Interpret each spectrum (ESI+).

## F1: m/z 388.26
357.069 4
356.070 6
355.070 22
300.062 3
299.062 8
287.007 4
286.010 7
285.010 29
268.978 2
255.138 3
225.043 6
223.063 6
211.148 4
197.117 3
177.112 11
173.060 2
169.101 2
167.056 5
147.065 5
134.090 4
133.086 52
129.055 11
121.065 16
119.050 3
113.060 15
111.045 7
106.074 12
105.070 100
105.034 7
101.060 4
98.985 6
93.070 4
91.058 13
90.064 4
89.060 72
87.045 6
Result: Low-mass fragments fit 121.065 C8H9O+, 113.060 C6H9O2+, 111.045 C6H7O2+, 105.070 C8H9+, 89.060 C4H9O2+, 87.045 C4H7O2+. Possible markers: 89.060 (polyethylene glycol unit). Observed at 15.2 min.

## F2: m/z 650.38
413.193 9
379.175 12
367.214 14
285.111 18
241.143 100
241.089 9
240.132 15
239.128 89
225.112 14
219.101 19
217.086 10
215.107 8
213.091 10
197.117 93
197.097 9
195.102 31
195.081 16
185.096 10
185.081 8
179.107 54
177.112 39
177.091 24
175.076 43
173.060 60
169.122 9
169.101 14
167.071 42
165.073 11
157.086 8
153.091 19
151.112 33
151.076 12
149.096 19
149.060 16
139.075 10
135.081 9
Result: Low-mass fragments fit 135.081 C9H11O+. Observed at 15.2 min.

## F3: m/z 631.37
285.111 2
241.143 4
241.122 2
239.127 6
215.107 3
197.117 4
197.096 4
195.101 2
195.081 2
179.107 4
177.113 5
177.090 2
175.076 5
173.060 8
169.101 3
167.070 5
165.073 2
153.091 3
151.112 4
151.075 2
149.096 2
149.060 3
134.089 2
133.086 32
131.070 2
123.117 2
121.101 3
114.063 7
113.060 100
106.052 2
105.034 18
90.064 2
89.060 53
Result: Low-mass fragments fit 113.060 C6H9O2+, 89.060 C4H9O2+. Possible markers: 89.060 (polyethylene glycol unit). Observed at 15.2 min.

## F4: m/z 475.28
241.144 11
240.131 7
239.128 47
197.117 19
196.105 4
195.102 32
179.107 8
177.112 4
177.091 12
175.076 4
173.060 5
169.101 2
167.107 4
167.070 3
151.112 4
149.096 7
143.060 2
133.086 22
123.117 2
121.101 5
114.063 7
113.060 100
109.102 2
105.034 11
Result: Low-mass fragments fit 121.101 C9H13+, 113.060 C6H9O2+. Observed at 15.3 min.

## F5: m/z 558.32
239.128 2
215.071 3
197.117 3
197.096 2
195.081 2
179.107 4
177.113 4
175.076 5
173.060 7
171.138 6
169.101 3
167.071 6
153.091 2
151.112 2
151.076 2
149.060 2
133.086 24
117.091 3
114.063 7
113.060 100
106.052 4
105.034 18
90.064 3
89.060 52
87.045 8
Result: Low-mass fragments fit 113.060 C6H9O2+, 89.060 C4H9O2+, 87.045 C4H7O2+. Possible markers: 89.060 (polyethylene glycol unit). Observed at 15.3 min.

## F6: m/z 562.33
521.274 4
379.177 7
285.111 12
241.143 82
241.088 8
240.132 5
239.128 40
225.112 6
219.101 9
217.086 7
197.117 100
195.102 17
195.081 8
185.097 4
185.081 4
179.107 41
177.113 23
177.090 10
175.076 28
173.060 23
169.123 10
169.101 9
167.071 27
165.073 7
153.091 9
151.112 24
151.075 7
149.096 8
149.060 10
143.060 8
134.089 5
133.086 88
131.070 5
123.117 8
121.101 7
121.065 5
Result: Low-mass fragments fit 123.117 C9H15+, 121.101 C9H13+. Observed at 15.3 min.

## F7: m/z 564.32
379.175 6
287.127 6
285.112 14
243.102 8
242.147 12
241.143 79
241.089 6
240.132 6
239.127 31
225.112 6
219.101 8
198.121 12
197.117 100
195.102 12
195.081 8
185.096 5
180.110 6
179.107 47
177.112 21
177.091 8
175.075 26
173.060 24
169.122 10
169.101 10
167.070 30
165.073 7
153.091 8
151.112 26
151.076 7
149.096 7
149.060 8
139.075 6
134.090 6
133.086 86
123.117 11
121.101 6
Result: Low-mass fragments fit 123.117 C9H15+, 121.101 C9H13+. Observed at 15.3 min.

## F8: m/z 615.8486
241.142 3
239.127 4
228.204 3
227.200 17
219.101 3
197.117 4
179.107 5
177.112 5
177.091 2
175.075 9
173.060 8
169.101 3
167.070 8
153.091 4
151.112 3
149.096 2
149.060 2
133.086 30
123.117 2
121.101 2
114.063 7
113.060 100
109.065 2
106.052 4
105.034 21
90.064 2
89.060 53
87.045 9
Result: Low-mass fragments fit 113.060 C6H9O2+, 89.060 C4H9O2+, 87.045 C4H7O2+. Possible markers: 89.060 (polyethylene glycol unit). Observed at 15.3 min.

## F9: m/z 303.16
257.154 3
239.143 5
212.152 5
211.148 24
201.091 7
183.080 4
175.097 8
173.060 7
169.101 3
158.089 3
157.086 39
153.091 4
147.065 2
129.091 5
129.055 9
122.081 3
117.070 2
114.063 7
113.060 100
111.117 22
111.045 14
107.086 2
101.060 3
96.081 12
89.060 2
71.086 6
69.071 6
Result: Low-mass fragments fit 129.055 C6H9O3+, 113.060 C6H9O2+, 111.117 C8H15+, 111.045 C6H7O2+, 96.081 C6H10N+, 71.086 C5H11+, 69.071 C5H9+. Observed at 15.3 min.

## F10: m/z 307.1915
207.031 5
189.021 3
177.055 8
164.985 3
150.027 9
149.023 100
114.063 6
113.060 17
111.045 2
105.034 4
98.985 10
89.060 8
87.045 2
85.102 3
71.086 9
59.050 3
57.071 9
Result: Low-mass fragments fit 113.060 C6H9O2+, 89.060 C4H9O2+, 71.086 C5H11+, 57.071 C4H9+. Observed at 15.3 min.

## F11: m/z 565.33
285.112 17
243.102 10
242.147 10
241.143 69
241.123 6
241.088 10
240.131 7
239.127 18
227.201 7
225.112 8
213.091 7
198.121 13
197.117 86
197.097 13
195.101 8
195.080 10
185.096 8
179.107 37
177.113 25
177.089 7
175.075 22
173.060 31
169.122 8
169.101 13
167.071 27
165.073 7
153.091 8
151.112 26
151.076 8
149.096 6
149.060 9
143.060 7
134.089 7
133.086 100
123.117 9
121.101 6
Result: Low-mass fragments fit 123.117 C9H15+, 121.101 C9H13+. Observed at 15.3 min.

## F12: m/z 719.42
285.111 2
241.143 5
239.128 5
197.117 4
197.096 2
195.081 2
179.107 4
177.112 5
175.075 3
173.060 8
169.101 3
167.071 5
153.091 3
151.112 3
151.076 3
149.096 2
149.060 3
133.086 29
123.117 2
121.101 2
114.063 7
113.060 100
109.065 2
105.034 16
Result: Low-mass fragments fit 113.060 C6H9O2+. Observed at 15.3 min.

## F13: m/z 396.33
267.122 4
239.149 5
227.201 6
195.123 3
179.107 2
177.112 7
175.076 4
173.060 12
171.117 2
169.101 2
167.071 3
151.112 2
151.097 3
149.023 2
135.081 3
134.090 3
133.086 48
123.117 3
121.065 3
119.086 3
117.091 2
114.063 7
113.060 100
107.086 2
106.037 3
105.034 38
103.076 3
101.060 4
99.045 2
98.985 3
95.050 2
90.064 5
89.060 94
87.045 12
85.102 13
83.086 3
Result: Low-mass fragments fit 113.060 C6H9O2+, 89.060 C4H9O2+, 87.045 C4H7O2+, 85.102 C6H13+. Possible markers: 89.060 (polyethylene glycol unit). Observed at 15.3 min.

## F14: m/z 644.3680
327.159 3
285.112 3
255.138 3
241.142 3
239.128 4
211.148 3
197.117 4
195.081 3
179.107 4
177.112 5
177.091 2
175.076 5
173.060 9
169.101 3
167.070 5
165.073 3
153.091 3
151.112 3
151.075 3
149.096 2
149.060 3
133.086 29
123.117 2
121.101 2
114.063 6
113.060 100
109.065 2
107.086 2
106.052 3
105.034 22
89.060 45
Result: Low-mass fragments fit 113.060 C6H9O2+, 89.060 C4H9O2+. Possible markers: 89.060 (polyethylene glycol unit). Observed at 15.3 min.

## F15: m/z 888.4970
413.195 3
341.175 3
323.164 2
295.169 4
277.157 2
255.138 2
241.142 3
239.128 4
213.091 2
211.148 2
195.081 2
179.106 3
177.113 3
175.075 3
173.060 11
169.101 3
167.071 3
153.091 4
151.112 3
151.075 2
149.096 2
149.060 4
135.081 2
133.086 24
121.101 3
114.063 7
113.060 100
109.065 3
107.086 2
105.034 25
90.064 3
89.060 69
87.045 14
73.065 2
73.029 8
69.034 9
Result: Low-mass fragments fit 113.060 C6H9O2+, 89.060 C4H9O2+, 87.045 C4H7O2+, 73.029 C3H5O2+, 69.034 C4H5O+. Possible markers: 89.060 (polyethylene glycol unit). Observed at 15.4 min.

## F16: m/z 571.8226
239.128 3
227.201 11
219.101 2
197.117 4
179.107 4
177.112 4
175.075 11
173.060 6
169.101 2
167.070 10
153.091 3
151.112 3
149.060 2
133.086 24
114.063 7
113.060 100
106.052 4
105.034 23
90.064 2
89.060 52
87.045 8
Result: Low-mass fragments fit 113.060 C6H9O2+, 89.060 C4H9O2+, 87.045 C4H7O2+. Possible markers: 89.060 (polyethylene glycol unit). Observed at 15.4 min.

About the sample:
Organism or sample type: Theonella swinhoei
Instrument: Q Exactive
Preparation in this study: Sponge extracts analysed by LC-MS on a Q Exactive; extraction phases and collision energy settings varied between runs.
Data set: Theonella swinhoei (white chemotype)
MassIVE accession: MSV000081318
